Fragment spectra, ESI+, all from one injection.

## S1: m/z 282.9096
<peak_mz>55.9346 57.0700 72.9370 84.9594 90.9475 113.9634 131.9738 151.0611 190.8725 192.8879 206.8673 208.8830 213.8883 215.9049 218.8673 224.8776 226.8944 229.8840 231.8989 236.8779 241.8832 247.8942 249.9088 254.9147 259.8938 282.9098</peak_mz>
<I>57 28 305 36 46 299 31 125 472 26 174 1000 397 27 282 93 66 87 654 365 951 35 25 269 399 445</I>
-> Reads as inorganic or metal-containing ion. (p = 0.80). Eluted at 5.9 min.

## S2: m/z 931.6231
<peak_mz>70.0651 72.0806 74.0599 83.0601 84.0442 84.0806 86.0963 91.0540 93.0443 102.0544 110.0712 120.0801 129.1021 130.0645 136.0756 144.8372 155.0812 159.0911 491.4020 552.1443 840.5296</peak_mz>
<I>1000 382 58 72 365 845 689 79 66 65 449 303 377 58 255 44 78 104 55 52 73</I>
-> Fragments with one fitting formula: 86.0963 C5H12N+, 84.0806 C5H10N+, 70.0651 C4H8N+. Commonly read as 86.0963 (leucine or isoleucine immonium), 84.0806 (lysine or pipecolate immonium), 70.0651 (proline immonium), though other structures fit. Eluted at 6.0 min.

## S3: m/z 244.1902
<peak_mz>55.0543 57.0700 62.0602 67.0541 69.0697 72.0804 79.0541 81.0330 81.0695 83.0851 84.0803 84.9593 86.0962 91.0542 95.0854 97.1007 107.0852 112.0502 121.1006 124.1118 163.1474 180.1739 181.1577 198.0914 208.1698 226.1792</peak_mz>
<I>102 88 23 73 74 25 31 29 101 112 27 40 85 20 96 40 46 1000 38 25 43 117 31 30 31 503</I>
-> Main product ions: 226.1792 C13H24NO2+, 180.1739 C12H22N+, 83.0851 C6H11+, 55.0543 C4H7+. Likely formula C13H25NO3 ([M+H]+, ion C13H26NO3+). Some main peaks are unassigned, so the spectrum may be mixed. Eluted at 6.1 min.

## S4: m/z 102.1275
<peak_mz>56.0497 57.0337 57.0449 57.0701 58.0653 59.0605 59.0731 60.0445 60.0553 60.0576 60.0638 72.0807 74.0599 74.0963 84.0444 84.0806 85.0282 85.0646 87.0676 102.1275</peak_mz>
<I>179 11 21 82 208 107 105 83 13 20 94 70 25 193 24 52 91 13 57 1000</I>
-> Tentatively Triethylamine, CCN(CC)CC (C6H15N, [M+H]+). Eluted at 4.8 min.

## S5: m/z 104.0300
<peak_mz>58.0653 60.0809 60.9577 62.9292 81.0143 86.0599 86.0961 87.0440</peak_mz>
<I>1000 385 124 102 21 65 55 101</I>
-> No confident match or formula. Eluted at 5.9 min.

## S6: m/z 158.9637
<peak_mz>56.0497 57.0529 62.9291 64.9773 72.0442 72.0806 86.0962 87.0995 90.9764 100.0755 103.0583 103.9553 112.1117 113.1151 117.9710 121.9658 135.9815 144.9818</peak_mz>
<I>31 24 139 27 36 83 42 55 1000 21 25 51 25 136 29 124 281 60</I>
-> Reads as inorganic or metal-containing ion. (p = 0.80). Eluted at 5.6 min.

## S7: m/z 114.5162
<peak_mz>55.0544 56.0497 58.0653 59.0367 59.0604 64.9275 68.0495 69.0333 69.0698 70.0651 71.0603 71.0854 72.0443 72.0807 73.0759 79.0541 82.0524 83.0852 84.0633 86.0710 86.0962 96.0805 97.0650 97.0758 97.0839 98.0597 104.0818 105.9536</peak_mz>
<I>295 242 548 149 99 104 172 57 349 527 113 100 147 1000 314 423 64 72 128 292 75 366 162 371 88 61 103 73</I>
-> Unassigned. Eluted at 4.8 min.

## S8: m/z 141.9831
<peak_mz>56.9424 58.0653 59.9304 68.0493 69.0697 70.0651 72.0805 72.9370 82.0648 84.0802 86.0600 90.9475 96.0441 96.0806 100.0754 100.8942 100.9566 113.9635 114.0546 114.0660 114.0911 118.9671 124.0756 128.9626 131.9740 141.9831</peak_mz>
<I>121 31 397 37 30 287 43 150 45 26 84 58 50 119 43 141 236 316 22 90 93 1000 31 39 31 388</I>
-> Reads as inorganic or metal-containing ion. This scan alone may not settle the call. (p = 0.78). Eluted at 5.8 min.

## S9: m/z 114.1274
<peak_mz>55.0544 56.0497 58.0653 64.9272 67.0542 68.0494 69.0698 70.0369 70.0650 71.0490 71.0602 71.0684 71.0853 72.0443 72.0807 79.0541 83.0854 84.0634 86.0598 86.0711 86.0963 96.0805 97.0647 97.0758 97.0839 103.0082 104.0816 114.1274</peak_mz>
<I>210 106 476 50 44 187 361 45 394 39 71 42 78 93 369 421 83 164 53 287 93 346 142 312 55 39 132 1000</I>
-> Fragment formulas: 72.0807 C4H10N+, 70.0650 C4H8N+, 69.0698 C5H9+, 58.0653 C3H8N+. Likely formula C7H15N ([M+H]+, ion C7H16N+). Eluted at 5.1 min.

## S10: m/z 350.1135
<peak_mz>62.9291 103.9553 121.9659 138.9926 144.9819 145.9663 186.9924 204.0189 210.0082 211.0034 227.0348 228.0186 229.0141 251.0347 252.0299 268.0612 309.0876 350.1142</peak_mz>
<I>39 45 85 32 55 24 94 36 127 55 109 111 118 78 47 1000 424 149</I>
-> Formula candidates: C14H21N3NaO4S+, score 0.09. Eluted at 5.5 min.

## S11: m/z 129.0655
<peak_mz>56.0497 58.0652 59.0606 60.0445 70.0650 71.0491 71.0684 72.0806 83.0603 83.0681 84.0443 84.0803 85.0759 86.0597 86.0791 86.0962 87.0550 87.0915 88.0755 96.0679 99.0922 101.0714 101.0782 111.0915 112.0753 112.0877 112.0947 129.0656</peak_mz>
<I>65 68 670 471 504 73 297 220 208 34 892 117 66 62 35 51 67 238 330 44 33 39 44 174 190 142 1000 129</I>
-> Fragment formulas: 84.0443 C4H6NO+, 70.0650 C4H8N+, 60.0445 C2H6NO+, 59.0606 C2H7N2+. Composition C5H9N2O2+; not identified further. (p = 0.99). Eluted at 5.4 min.

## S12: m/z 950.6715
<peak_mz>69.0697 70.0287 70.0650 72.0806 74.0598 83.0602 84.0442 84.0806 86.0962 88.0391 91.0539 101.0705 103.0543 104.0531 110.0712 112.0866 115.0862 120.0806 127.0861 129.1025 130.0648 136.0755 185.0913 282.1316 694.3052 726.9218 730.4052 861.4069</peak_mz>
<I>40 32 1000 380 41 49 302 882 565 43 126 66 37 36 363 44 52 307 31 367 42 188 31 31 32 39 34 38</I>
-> Fragments with one fitting formula: 86.0962 C5H12N+, 84.0806 C5H10N+, 70.0650 C4H8N+. Commonly read as 86.0962 (leucine or isoleucine immonium), 84.0806 (lysine or pipecolate immonium), 70.0650 (proline immonium), though other structures fit. Eluted at 6.0 min.

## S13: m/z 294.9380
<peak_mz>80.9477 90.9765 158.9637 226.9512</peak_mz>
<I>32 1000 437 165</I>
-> Reads as inorganic or metal-containing ion. (p = 0.80). Eluted at 5.6 min.

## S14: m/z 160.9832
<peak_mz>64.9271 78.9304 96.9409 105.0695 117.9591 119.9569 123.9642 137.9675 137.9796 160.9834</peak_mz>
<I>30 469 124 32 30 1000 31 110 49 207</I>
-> Reads as inorganic or metal-containing ion. (p = 0.80). Eluted at 5.7 min.

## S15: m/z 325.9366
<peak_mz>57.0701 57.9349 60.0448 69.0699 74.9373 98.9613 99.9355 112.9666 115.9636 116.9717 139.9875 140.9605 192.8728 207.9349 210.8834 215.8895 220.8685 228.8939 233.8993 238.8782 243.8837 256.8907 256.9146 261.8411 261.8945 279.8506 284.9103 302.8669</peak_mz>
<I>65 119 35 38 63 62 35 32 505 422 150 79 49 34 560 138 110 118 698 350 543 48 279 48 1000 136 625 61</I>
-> Reads as inorganic or metal-containing ion. (p = 0.80). Eluted at 5.7 min.

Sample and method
Mass spectrometer: Q Exactive
Method: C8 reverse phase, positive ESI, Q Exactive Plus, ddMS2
Run type: pooled QC
Study: Mice GIMap Stomach Positive
Accession: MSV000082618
